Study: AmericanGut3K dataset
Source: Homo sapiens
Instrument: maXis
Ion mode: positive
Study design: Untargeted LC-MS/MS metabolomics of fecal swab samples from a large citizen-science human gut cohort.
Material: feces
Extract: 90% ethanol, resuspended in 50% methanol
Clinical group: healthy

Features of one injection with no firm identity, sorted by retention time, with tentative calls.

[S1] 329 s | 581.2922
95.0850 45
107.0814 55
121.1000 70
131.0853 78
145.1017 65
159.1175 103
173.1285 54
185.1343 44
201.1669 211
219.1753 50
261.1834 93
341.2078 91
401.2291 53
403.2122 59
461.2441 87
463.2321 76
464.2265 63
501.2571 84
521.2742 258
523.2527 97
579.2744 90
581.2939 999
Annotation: Best ion formula, uncertain: C30H45O11+. This scan alone may not settle the call. Confidence 0.78.
Fragment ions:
- 95.0850 = C7H11+
- 121.1000 = C9H13+
- 131.0853 = C10H11+
- 145.1017 = C11H13+
- 159.1175 = C12H15+
- 219.1753 = C15H23O+
- 261.1834 = C17H25O2+
- 401.2291 = C24H33O5+
- 403.2122 = C23H31O6+
- 463.2321 = C25H35O8+
- 464.2265 = C21H36O11+•
- 521.2742 = C28H41O9+
- 523.2527 = C27H39O10+
- 581.2939 = precursor

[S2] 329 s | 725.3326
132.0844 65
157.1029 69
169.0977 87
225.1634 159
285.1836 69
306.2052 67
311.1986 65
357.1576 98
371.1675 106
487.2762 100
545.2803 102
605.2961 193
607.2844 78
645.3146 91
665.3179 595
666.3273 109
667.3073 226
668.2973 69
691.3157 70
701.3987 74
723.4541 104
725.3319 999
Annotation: Best ion formula, uncertain: C34H54NaO15+. This scan alone may not settle the call. Confidence 0.80.
Fragment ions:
- 225.1634 = C17H21+
- 487.2762 = C21H43O12+
- 545.2803 = C23H45O14+
- 605.2961 = C32H45O11+
- 665.3179 = C34H49O13+
- 666.3273 = C34H50O13+•
- 668.2973 = C31H49NaO14+•
- 725.3319 = precursor

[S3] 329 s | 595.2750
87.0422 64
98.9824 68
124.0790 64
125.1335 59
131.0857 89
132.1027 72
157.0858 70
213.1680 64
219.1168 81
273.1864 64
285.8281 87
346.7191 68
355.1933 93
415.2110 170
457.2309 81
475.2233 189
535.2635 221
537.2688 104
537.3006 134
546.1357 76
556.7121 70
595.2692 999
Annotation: Best ion formula, uncertain: C28H44NaO12+. This scan alone may not settle the call.

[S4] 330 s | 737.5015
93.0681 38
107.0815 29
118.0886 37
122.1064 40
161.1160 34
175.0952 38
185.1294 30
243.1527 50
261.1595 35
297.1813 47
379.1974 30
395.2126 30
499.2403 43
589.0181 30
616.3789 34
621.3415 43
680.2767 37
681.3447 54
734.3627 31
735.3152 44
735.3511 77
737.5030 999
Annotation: Best ion formula, uncertain: C36H74NaO13+. This ion alone may not settle the call.

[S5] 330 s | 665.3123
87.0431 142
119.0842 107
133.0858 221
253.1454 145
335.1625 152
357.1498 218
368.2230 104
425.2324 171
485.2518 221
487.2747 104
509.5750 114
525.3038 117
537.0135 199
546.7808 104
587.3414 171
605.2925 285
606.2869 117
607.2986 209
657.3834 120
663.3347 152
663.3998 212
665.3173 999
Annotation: Best ion formula, uncertain: C32H50NaO13+. This scan alone may not settle the call.

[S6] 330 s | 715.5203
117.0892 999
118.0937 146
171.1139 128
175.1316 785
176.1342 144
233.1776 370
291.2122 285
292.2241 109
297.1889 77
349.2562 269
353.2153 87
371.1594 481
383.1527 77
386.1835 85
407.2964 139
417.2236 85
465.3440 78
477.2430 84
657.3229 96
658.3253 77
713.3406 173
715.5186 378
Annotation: The ion is C36H75O13+. This scan alone may not settle the call. Much of the strong signal is not assigned to this ion.

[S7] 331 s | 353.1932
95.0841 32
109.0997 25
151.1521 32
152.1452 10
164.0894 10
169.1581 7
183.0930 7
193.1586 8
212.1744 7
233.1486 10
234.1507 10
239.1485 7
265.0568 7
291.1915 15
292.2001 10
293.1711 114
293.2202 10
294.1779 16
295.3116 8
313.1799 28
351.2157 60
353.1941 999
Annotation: Best ion formula, uncertain: C17H30NaO6+. This scan alone may not settle the call.

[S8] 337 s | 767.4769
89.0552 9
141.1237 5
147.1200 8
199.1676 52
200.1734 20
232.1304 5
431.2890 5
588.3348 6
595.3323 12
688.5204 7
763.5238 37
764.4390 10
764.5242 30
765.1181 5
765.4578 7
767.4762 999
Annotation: Tentatively CCCCCCCCCC(=O)OCCOCCOCCOCCOCCOCCOCCOCCOCCOCCOCCOCCOCCO (C36H72O15, [M+Na]+).

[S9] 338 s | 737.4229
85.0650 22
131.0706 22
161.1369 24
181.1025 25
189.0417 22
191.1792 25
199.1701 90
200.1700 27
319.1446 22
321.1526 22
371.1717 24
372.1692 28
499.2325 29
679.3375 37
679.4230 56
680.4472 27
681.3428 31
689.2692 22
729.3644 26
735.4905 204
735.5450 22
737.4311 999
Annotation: Low-mass fragments fit 131.0706 C6H11O3+, 85.0650 C5H9O+.

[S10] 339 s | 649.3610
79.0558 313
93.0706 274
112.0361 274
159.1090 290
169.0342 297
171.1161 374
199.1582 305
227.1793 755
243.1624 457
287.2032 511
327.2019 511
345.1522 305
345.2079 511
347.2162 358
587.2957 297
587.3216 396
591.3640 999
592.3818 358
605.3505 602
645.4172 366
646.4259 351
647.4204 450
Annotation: Low-mass fragments fit 171.1161 C13H15+, 93.0706 C7H9+.

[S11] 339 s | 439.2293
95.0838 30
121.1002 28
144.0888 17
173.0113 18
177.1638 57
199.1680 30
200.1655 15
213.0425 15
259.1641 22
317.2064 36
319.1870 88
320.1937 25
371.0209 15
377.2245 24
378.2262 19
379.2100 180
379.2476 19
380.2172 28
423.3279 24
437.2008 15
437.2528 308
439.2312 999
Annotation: Likely formula C21H36O8 ([M+Na]+, ion C21H36NaO8+). Confidence 0.94.
Fragment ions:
- 121.1002 = C9H13+
- 177.1638 = C13H21+
- 199.1680 = C12H23O2+
- 317.2064 = C18H30NaO3+
- 319.1870 = C17H28NaO4+
- 439.2312 = precursor

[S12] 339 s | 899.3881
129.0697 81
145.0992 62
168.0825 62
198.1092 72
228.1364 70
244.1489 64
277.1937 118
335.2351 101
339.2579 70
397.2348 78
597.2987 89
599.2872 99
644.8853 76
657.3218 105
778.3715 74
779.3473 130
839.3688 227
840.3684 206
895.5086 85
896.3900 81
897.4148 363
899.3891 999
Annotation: Best ion formula, uncertain: C41H64NaO20+. This scan alone may not settle the call. Confidence 0.80.
Fragment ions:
- 129.0697 = C10H9+
- 657.3218 = C34H50NaO11+
- 840.3684 = C39H61NaO18+•
- 899.3891 = precursor

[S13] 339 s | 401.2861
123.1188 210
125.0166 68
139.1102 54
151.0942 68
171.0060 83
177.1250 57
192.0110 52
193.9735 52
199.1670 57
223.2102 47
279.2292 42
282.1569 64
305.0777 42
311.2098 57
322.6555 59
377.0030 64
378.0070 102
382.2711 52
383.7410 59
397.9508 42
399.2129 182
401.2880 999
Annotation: The ion is C20H42NaO6+. This ion alone may not settle the call.

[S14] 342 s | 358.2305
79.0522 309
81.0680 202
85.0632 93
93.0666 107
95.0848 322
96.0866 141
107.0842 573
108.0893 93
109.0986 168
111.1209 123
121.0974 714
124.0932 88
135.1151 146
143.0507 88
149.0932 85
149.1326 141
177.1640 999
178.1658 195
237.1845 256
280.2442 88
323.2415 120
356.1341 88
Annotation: Low-mass fragments fit 149.1326 C11H17+, 95.0848 C7H11+.

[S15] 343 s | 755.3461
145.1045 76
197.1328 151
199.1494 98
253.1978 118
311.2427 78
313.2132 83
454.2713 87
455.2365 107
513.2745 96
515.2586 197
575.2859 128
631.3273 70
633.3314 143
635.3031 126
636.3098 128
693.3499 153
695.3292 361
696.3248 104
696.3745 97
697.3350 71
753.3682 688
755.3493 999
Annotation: Best ion formula, uncertain: C35H56NaO16+. This ion alone may not settle the call.

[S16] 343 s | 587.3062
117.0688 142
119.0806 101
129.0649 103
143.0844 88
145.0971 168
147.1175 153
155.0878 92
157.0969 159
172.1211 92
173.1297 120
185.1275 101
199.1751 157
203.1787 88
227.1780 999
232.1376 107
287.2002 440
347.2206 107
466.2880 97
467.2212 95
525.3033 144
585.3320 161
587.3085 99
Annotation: Best ion formula, uncertain: C29H47O12+. This scan alone may not settle the call. Confidence 0.79.
Fragment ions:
- 117.0688 = C9H9+
- 143.0844 = C11H11+
- 147.1175 = C11H15+
- 203.1787 = C15H23+
- 227.1780 = C17H23+
- 287.2002 = C19H27O2+
- 347.2206 = C21H31O4+
- 525.3033 = C28H45O9+
- 587.3085 = precursor

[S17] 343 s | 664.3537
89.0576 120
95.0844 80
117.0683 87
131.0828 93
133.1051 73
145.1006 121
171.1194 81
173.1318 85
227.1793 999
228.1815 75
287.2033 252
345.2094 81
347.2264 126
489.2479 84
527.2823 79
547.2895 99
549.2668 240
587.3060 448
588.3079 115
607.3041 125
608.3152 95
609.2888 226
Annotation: Best ion formula, uncertain: C31H54NO14+. This ion alone may not settle the call. Confidence 0.79.
Fragment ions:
- 95.0844 = C7H11+
- 145.1006 = C11H13+
- 173.1318 = C13H17+
- 227.1793 = C17H23+
- 527.2823 = C27H43O10+
- 547.2895 = C30H43O9+
- 549.2668 = C29H41O10+
- 587.3060 = C29H47O12+

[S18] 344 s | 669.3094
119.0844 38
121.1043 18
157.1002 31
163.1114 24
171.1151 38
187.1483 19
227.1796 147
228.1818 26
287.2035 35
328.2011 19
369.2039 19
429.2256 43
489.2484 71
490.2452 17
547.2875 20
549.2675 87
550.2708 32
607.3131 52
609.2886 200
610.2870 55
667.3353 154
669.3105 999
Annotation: Best ion formula, uncertain: C31H50NaO14+. Confidence 0.71.
Fragment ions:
- 119.0844 = C9H11+
- 157.1002 = C12H13+
- 163.1114 = C11H15O+
- 187.1483 = C14H19+
- 227.1796 = C17H23+
- 369.2039 = C21H30NaO4+
- 429.2256 = C23H34NaO6+
- 669.3105 = precursor

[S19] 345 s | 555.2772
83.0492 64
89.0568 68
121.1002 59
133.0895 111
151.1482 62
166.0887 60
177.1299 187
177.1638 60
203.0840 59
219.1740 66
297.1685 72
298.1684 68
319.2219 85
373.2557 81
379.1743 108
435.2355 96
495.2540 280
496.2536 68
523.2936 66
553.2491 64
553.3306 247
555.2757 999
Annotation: Best ion formula, uncertain: C26H44NaO11+. This scan alone may not settle the call. Confidence 0.73.
Fragment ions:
- 83.0492 = C5H7O+
- 121.1002 = C9H13+
- 151.1482 = C11H19+
- 177.1638 = C13H21+
- 203.0840 = C16H11+
- 219.1740 = C15H23O+
- 319.2219 = C18H32NaO3+
- 379.1743 = C18H28NaO7+
- 495.2540 = C24H40NaO9+
- 555.2757 = precursor

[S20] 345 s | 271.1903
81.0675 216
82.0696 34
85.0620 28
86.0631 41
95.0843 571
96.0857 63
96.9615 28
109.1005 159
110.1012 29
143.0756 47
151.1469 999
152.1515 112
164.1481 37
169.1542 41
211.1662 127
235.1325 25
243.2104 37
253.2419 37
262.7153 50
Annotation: The ion is C15H27O4+. This scan alone may not settle the call. Confidence 0.94.
Fragment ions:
- 95.0843 = C7H11+
- 109.1005 = C8H13+
- 151.1469 = C11H19+
Chance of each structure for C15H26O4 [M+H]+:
- methyl 2-acetyloxy-1-hexylcyclopentane-1-carboxylate, CCCCCCC1(C(=O)OC)CCCC1OC(C)=O: 0.10
- CC(=O)OCCC1C(C)(C)CCCC1(C)OC(C)=O: 0.06
- COC(=O)CCC1(C)C(C(=O)OC)CCC(C)C1C: 0.04
- something else: 0.80

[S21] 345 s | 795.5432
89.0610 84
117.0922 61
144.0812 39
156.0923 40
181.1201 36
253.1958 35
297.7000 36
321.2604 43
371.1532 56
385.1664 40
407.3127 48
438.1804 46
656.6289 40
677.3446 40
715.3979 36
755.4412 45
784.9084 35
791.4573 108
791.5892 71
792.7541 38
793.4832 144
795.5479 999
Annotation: Best ion formula, uncertain: C39H80NaO14+. This ion alone may not settle the call.

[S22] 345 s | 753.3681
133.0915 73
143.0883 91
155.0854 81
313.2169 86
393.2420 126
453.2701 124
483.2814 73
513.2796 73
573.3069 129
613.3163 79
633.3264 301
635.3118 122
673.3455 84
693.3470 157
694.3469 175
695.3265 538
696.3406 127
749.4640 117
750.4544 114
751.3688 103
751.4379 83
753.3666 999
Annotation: Best ion formula, uncertain: C36H58NaO15+. This scan alone may not settle the call.
